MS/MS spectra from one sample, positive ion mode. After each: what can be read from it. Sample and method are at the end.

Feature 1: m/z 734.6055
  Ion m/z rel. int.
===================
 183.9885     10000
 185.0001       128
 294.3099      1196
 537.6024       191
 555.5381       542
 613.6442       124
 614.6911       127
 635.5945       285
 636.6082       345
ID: Formula candidates: C41H85NO7P+ (64% of fragment height). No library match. RT 58.8 min.

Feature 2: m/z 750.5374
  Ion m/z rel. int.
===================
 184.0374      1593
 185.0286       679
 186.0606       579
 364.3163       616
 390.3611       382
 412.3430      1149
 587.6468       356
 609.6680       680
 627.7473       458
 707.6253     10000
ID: Ion formula C41H78NNaO7P+; adduct and structure open. A better scan would help confirm this. Much of the strong signal is not assigned to this ion. RT 58.1 min.

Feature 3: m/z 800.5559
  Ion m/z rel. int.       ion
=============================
 120.9662      1388
 164.0085      3528 C2H8NNaO4P+
 184.0734     10000
 185.0771       836
 307.2998       764 C21H39O+
 489.2382      1282 C25H39NaO6P+
 637.5563      1033 C43H73O3+
 659.5377      3223
 757.5140      7476 C43H75NaO7P+ (loss of C2H5N)
 800.5543      1957 C45H80NNaO7P+ (precursor)
ID: Ion formula probably C45H80NNaO7P+. Class: Glycerophospholipids. RT 58.6 min.

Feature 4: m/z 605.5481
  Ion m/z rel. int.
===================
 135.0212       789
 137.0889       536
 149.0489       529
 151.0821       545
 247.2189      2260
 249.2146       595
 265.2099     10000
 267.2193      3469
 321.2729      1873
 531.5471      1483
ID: Ion formula C39H73O4+; adduct and structure open. A better scan would help confirm this. RT 59.0 min.

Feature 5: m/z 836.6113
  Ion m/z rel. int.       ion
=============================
 146.9819     10000 C2H5NaO4P+
 184.0735      3870
 467.2535       499 C23H41NaO6P+
 631.5663      4661
 632.5709       894
 653.5477      7856
 654.5526      1403
 777.5405      1610 C43H79NaO8P+ (loss of C3H9N)
 778.5446       317
 836.6206       537 C46H88NNaO8P+ (precursor)
ID: C46H88NNaO8P+; most likely C46H88NO8P as [M+Na]+. No structure assigned. Class: Glycerophospholipids. A better scan would help confirm this. RT 59.3 min.

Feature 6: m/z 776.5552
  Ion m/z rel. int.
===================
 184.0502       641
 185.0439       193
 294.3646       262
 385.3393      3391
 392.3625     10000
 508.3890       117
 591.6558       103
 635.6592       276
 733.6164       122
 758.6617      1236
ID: Ion formula probably C45H79NO7P+. A better scan would help confirm this. RT 58.1 min.

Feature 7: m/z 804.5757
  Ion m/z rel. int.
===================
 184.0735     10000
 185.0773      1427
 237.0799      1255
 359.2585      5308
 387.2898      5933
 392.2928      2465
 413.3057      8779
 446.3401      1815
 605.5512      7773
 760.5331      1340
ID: No confident formula. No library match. RT 59.4 min.

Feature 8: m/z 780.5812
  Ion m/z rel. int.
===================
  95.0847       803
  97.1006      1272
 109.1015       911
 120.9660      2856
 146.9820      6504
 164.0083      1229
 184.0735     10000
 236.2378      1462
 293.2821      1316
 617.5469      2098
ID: Ion formula probably C45H81NO7P+. The selected precursor is its M+2 isotope peak. RT 58.2 min.

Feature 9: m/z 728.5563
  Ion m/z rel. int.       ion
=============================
 266.2814       126
 294.3542       128
 337.3062      2408
 339.3203       724
 364.3105      5483
 365.3333      1681
 390.3157      3394 C28H40N+
 392.3208     10000
 587.5829       366
 710.6296      2142
ID: Ion formula probably C41H79NO7P+. A better scan would help confirm this. RT 58.9 min.

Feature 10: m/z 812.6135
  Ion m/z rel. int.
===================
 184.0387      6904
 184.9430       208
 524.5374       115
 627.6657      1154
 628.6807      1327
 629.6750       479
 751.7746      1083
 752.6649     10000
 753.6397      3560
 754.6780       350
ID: Ion formula probably C46H87NO8P+. Much of the strong signal is not assigned to this ion. RT 58.3 min.

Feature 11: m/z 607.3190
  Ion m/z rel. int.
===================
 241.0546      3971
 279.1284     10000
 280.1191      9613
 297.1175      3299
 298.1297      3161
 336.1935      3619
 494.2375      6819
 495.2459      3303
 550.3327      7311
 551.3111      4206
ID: Ion formula probably C33H51O6P2+. The selected precursor is its M+2 isotope peak. RT 58.0 min.

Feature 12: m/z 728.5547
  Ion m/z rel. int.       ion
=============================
 292.3231       177
 339.3297      3113
 390.2995     10000 C24H40NO3+
 391.2167       108
 587.5801       495
 684.5494       142
 710.5777      1573
ID: A weak lead: PE 36:1, C41H80NO8P, [M+H-H2O]+. A better scan would help confirm this. RT 57.9 min.

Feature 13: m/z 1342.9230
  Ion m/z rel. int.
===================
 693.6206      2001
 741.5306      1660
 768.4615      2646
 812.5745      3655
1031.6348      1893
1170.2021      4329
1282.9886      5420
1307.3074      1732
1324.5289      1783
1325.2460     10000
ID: Ion formula C84H130NO8P2+; adduct and structure open. Another ion of the same compound would help confirm this. Much of the strong signal is not assigned to this ion. RT 58.9 min.

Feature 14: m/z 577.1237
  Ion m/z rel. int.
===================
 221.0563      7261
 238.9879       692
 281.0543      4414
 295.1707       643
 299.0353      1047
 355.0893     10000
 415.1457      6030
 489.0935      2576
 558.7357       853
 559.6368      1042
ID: Reads as siloxane background ion. A better scan would help confirm this. RT 58.8 min.

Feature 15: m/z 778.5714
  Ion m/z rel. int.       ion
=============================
 359.3383       440
 387.3732      3230
 392.3875     10000 C26H50NO+
 420.4015      1896
 510.3815       157
 637.6777       464
 654.6884       149
 734.6345       704
 735.6483       262
 760.6965      1432
ID: Ion formula C45H81NO7P+; adduct and structure open. Class: Glycerophospholipids. A better scan would help confirm this. RT 59.5 min.

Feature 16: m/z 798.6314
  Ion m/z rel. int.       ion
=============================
 184.0076     10000
 184.9940      1094
 529.4604       227
 591.7211       230
 615.6283       259
 656.6669       262
 657.6771      1118
 738.6260       658
 739.6085      1726
 755.5986       669 C44H84O7P+ (loss of C2H5N)
ID: Probably PC O-38:3, C46H88NO7P, as [M+H]+. A better scan would help confirm this. RT 59.2 min.

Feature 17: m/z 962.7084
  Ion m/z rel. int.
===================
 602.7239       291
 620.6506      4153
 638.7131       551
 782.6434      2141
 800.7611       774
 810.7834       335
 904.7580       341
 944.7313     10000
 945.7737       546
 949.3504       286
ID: Ion formula probably C52H100NO14+. A better scan would help confirm this. Much of the strong signal is not assigned to this ion. RT 59.2 min.

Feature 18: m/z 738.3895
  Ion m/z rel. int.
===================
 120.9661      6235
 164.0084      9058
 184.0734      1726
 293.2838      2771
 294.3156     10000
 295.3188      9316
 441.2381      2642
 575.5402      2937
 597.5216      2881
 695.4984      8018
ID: No confident formula. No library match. RT 59.5 min.

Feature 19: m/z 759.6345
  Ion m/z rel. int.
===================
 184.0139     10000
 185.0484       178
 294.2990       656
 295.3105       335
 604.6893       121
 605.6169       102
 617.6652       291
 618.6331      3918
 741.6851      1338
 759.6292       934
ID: A weak lead: PE-Cer 41:1;O2, C43H87N2O6P, [M+H]+. A better scan would help confirm this. RT 58.0 min.

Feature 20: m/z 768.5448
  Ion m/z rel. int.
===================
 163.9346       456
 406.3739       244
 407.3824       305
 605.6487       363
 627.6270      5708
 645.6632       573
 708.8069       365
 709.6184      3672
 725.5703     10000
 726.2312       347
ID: Ion formula C41H80NNaO8P+; adduct and structure open. A better scan would help confirm this. Much of the strong signal is not assigned to this ion. RT 59.1 min.

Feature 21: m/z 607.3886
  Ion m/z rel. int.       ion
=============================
  95.0854       300
  97.1010       170
 109.1011       209
 121.1013       114
 266.2559       106
 383.1409       267
 439.2035      2448 C26H32O4P+
 495.2660     10000 C30H40O4P+
 551.3287      2430 C34H48O4P+ (loss of C4H8)
 607.3906       211 C38H56O4P+ (precursor)
ID: C38H56O4P+; most likely C38H55O4P as [M+H]+. No structure assigned. Class: Organic phosphoric acids and derivatives. RT 59.0 min.
Structure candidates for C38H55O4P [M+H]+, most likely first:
  CC(C)(C)c1ccc(OP(=O)(Oc2ccc(C(C)(C)C)cc2C(C)(C)C)Oc2ccc(C(C)(C)C)cc2C(C)(C)C)cc1 (in silico) 0.16
  (2-tert-butylphenyl) bis(2,4-ditert-butylphenyl) phosphate, CC(C)(C)c1ccc(OP(=O)(Oc2ccccc2C(C)(C)C)Oc2ccc(C(C)(C)C)cc2C(C)(C)C)c(C(C)(C)C)c1 0.04
  other 0.80

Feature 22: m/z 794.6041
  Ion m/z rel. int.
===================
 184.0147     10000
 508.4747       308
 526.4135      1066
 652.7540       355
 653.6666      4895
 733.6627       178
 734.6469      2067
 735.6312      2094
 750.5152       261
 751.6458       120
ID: A weak lead: PC 38:3, C46H86NO8P, [M+H-H2O]+. A better scan would help confirm this. RT 57.8 min.

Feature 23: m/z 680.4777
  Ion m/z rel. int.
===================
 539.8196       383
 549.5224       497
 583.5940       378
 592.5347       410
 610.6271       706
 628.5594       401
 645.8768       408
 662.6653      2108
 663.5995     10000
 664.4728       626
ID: Ion formula probably C42H67NO4P+. Another ion of the same compound would help confirm this. Much of the strong signal is not assigned to this ion. RT 58.9 min.

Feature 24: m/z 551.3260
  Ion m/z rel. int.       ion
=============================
 268.2638       125
 282.2795       297
 296.2952       280
 299.3063       131
 310.3109       128
 313.3219       138
 383.1413      1198 C22H24O4P+
 439.2038      5439 C26H32O4P+
 495.2662     10000 C30H40O4P+ (loss of C4H8)
 551.3291       613 C34H48O4P+ (precursor)
ID: [M+H]+ of C34H47O4P; best candidate, uncertain: bis(2,4-ditert-butylphenyl) phenyl phosphate, CC(C)(C)c1ccc(OP(=O)(Oc2ccccc2)Oc2ccc(C(C)(C)C)cc2C(C)(C)C)c(C(C)(C)C)c1. Class: Organic phosphoric acids and derivatives. RT 58.9 min.
Structure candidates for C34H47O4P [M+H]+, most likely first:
  bis(2,4-ditert-butylphenyl) phenyl phosphate, CC(C)(C)c1ccc(OP(=O)(Oc2ccccc2)Oc2ccc(C(C)(C)C)cc2C(C)(C)C)c(C(C)(C)C)c1 0.54
  other 0.46

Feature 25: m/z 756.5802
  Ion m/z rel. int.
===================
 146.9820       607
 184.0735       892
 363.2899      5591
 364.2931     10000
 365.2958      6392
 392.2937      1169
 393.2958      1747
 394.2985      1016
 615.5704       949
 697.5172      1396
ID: No confident formula. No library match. RT 59.3 min.

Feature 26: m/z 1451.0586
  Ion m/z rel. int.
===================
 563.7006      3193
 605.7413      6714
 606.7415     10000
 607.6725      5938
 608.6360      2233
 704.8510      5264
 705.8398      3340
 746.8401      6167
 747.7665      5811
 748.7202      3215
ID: Ion formula probably C79H154NO17P2+. A better scan would help confirm this. Much of the strong signal is not assigned to this ion. RT 59.1 min.

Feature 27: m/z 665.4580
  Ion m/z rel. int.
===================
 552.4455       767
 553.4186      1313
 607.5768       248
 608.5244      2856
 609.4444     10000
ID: [M+H]+ of C42H63O4P; best candidate, uncertain: Tris(2,4-di-tert-butylphenyl)phosphate, CC(C)(C)c1ccc(OP(=O)(Oc2ccc(C(C)(C)C)cc2C(C)(C)C)Oc2ccc(C(C)(C)C)cc2C(C)(C)C)c(C(C)(C)C)c1. The selected precursor is its M+2 isotope peak. RT 58.9 min.

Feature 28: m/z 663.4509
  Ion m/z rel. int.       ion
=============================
 439.2037      1405 C26H32O4P+
 495.2661     10000 C30H40O4P+
 551.3288      7954 C34H48O4P+
 607.3915      2311 C38H56O4P+ (loss of C4H8)
 663.4548       219 C42H64O4P+ (precursor)
ID: [M+H]+ of C42H63O4P; probably Tris(2,4-di-tert-butylphenyl)phosphate, CC(C)(C)c1ccc(OP(=O)(Oc2ccc(C(C)(C)C)cc2C(C)(C)C)Oc2ccc(C(C)(C)C)cc2C(C)(C)C)c(C(C)(C)C)c1 or a near isomer. Class: Organic phosphoric acids and derivatives. RT 58.8 min.
Structure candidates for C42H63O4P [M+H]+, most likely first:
  Tris(2,4-di-tert-butylphenyl)phosphate, CC(C)(C)c1ccc(OP(=O)(Oc2ccc(C(C)(C)C)cc2C(C)(C)C)Oc2ccc(C(C)(C)C)cc2C(C)(C)C)c(C(C)(C)C)c1 0.40
  tris(3,5-ditert-butylphenyl) phosphate, CC(C)(C)c1cc(OP(=O)(Oc2cc(C(C)(C)C)cc(C(C)(C)C)c2)Oc2cc(C(C)(C)C)cc(C(C)(C)C)c2)cc(C(C)(C)C)c1 0.04
  other 0.56

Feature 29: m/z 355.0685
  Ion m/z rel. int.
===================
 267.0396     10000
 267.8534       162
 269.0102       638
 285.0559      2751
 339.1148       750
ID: Reads as siloxane background ion. A better scan would help confirm this. RT 58.8 min.

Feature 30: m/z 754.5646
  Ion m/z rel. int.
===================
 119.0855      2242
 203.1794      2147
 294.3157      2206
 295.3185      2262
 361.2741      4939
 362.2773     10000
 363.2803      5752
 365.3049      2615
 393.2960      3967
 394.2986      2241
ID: Fragments with one fitting formula: 119.0855 C9H11+. No confident formula. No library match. RT 58.6 min.

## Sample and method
Organism: Homo sapiens
Mass spectrometer: LTQ Orbitrap Velos
Method: lipidomics, positive mode
Time: 3 hours
Material: Calu-3 2B4 cells
Treatment: icMERS-CoV infection
Data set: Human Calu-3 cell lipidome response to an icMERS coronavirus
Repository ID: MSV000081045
